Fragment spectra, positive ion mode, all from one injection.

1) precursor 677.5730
Top | 563.504 [C36H67O4+]	589.554 [C39H73O3+]	623.618
High | 299.257 [C18H35O3+]	313.274 [C19H37O3+]	325.273 [C20H37O3+]	339.290 [C21H39O3+]	379.282 [C23H39O4+]	380.287	598.545	600.509 [C39H68O4+•]	660.531
Mid | 59.063	261.223 [C18H29O+]	264.268	307.297	311.264	327.292	378.273	562.545	562.567	579.535 [C37H71O4+]	580.534	581.526 [C40H69O2+]	598.510	598.577	617.172	623.508
Interpretation: Ion formula probably C42H77O6+. RT 7.7 min.

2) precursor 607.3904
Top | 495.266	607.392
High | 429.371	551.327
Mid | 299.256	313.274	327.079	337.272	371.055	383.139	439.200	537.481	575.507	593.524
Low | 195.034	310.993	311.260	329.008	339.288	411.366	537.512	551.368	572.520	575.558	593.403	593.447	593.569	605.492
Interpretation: Ion formula probably C38H56O4P+. RT 7.6 min.

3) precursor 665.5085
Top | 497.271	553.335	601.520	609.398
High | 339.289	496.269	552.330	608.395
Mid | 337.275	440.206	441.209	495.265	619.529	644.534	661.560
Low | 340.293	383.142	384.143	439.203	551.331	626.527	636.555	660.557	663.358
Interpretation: Ion formula probably C41H70NaO5+. RT 7.6 min.

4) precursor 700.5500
Top | 353.269 [C21H37O4+]	355.284 [C21H39O4+]	626.534
High | 381.300 [C23H41O4+]	521.456 [C33H61O4+]	549.487 [C35H65O4+]	591.494 [C37H67O5+]	700.549 [C43H74NO6+ precursor]
Mid | 327.252 [C19H35O4+]	383.314 [C23H43O4+]	409.328	618.514
Low | 237.221	239.237	293.226	427.283	551.513	609.514	624.572
Interpretation: Ion formula probably C43H74NO6+. RT 7.9 min.

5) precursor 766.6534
Top | 766.655 [C46H88NO7+ precursor]
High | 355.283 [C21H39O4+]	626.533 [C37H72NO6+]	700.551
Mid | 184.072 [C9H12O4+•]	264.267 [C18H34N+]	353.269 [C21H37O4+]	381.300 [C23H41O4+]	521.455 [C33H61O4+]	549.486 [C35H65O4+]	586.593 [C40H76NO+]	591.497 [C37H67O5+]	618.516	625.511
Low | 239.236	327.250	339.293	361.268	383.314 [C23H43O4+]	427.286	604.604 [C40H78NO2+]	623.525	626.592	683.531	700.494	723.531	764.222	764.253
Interpretation: A weak lead: HexCer 40:1;O2, C46H89NO8, [M+H-H2O]+. RT 7.9 min.

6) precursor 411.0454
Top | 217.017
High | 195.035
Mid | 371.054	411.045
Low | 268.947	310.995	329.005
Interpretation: Candidate ion formulas, none certain: C15H17NaO10P+, score 0.20. RT 7.9 min.

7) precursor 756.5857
Top | 756.589 [C43H83NO7P+ precursor]
High | 676.550
Mid | 339.289 [C21H39O3+]	365.307	367.319 [C23H43O3+]	379.284 [C23H39O4+]	381.299 [C23H41O4+]	390.277	418.307 [C22H45NO4P+]	615.568 [C41H75O3+]	659.525
Low | 184.073 [C5H15NO4P+]	261.221	337.273 [C21H37O3+]	364.259	377.269 [C23H37O4+]	392.295 [C27H38NO+]	393.336 [C25H45O3+]	405.298 [C25H41O4+]	407.315 [C25H43O4+]	490.337	571.473	597.557	599.504	616.172	676.483	676.615	676.641
Interpretation: Ion formula C43H83NO7P+; adduct and structure open. Class: Glycerophospholipids. RT 7.7 min.

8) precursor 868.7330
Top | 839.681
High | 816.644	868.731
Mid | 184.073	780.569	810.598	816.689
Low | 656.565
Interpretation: Ion formula probably C55H98NO6+. A better scan would help confirm this. Much of the strong signal is not assigned to this ion. RT 7.9 min.

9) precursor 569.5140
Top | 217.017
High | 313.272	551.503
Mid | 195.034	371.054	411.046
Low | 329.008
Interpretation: Ion formula C35H69O5+; adduct and structure open. Much of the strong signal is not assigned to this ion. RT 7.9 min.

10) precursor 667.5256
Top | 577.522 [C37H69O4+]	667.526 [C41H72NaO5+ precursor]
High | 313.272 [C19H37O3+]	339.290 [C21H39O3+]	627.532	631.495	644.542
Mid | 311.235	385.272	387.290 [C25H39O3+]	609.522	631.628	644.589
Low | 59.064	173.141	265.259	267.214	269.225	338.219	609.536	631.580	644.640
Interpretation: Ion formula probably C41H72NaO5+. RT 7.9 min.

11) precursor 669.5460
Top | 641.511 [C41H69O5+]
High | 669.544 [C43H73O5+ precursor]
Mid | 601.521 [C39H69O4+]	619.531 [C39H71O5+]	657.484
Low | 313.251	339.289 [C21H39O3+]	387.290	651.537	657.580
Interpretation: Ion formula probably C43H73O5+. RT 7.7 min.

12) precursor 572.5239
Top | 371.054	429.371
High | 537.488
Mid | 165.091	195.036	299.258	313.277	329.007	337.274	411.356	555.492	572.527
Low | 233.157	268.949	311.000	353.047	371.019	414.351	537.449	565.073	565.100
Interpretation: Ion formula probably C34H70NO5+. Much of the strong signal is not assigned to this ion. RT 7.6 min.

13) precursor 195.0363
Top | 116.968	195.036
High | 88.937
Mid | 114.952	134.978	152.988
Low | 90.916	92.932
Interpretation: Likely inorganic or metal-containing ion. RT 7.9 min.

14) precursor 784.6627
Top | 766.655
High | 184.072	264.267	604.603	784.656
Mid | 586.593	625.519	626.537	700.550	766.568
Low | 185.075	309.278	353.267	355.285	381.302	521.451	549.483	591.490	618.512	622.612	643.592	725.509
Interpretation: Neutral losses: H2O to 766.655, C6H12O6 to 604.603. RT 7.9 min.

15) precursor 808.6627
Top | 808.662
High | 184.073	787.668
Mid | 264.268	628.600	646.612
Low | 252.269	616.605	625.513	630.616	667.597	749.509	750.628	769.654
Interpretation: Neutral losses: C6H10O5 to 646.612, C6H12O6 to 628.600. RT 7.7 min.

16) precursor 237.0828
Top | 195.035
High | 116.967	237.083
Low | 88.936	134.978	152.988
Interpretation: Reads as calcium adduct ion (CaC8H21O3S+). RT 7.9 min.

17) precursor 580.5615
Top | 264.267 [C18H34N+]	562.555 [C37H72NO2+]
High | 580.557
Mid | 282.280 [C18H36NO+]
Low | 252.267	264.245	292.298
Interpretation: A weak lead: Cer 37:1;O2, C37H73NO3, [M+H]+. RT 7.7 min.

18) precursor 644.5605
Top | 313.272 [C19H37O3+]	339.288 [C21H39O3+]	577.518 [C37H69O4+]
High | 631.489
Mid | 311.236 [C22H31O+]	385.273	387.289 [C25H39O3+]	627.527
Low | 159.120	239.243	257.251	265.259	293.223	375.255	609.521	631.162	631.626
Interpretation: Ion formula probably C41H74NO4+. RT 7.9 min.

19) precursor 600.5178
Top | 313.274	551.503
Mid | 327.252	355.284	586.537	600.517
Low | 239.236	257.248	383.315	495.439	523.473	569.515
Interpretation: Ion formula C35H70NO6+; adduct and structure open. RT 7.8 min.

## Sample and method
Organism or sample type: Rattus norvegicus
Preparation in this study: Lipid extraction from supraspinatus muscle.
Run details: health: rotator cuff tear; time: 60 days after surgery; material: supraspinatus muscle; setting: right shoulder
Project: Metabolomics Workbench ST000666 - GNPS - Rat Rotator Cuff Lipidomics
Keywords: Metabolomics Workbench, ST000666, MS analysis
